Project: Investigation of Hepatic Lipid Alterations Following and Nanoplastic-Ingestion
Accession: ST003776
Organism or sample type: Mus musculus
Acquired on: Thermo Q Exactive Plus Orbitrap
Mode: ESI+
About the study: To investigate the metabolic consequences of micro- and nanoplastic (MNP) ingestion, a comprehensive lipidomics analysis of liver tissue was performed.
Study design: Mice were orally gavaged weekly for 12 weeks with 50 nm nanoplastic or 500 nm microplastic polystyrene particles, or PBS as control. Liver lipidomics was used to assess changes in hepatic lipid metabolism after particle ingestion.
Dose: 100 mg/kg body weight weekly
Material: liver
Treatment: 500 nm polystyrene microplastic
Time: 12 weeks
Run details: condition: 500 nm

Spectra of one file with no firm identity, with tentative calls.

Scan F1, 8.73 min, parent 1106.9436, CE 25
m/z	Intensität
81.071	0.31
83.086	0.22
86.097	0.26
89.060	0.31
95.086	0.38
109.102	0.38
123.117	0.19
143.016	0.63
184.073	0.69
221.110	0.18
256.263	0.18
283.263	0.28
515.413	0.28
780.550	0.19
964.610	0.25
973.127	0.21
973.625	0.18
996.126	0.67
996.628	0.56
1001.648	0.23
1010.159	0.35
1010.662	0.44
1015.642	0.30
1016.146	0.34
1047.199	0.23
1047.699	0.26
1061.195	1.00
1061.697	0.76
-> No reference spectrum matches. Formula: undetermined. Fragments with one fitting formula: 109.102 C8H13+, 95.086 C7H11+, 89.060 C4H9O2+, 86.097 C5H12N+, 83.086 C6H11+, 81.071 C6H9+.

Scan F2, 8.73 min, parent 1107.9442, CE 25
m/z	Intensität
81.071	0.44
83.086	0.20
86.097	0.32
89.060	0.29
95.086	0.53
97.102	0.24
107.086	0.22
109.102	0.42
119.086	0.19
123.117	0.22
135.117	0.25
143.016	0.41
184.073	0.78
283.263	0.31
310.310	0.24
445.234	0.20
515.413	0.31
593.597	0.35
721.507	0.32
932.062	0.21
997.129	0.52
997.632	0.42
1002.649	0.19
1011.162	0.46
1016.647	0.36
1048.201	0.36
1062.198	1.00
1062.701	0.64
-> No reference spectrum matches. Formula: undetermined. Fragments with one fitting formula: 109.102 C8H13+, 107.086 C8H11+, 97.102 C7H13+, 95.086 C7H11+, 89.060 C4H9O2+, 86.097 C5H12N+, 83.086 C6H11+, 81.071 C6H9+.

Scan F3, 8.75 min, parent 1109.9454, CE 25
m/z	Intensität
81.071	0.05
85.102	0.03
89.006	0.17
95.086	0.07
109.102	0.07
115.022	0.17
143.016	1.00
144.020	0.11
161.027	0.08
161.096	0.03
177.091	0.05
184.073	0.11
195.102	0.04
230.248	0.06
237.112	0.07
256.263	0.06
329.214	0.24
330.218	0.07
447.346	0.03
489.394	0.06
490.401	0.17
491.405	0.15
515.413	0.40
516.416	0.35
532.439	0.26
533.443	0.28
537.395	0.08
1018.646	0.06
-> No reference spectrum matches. Formula: undetermined. Fragments with one fitting formula: 109.102 C8H13+, 95.086 C7H11+.
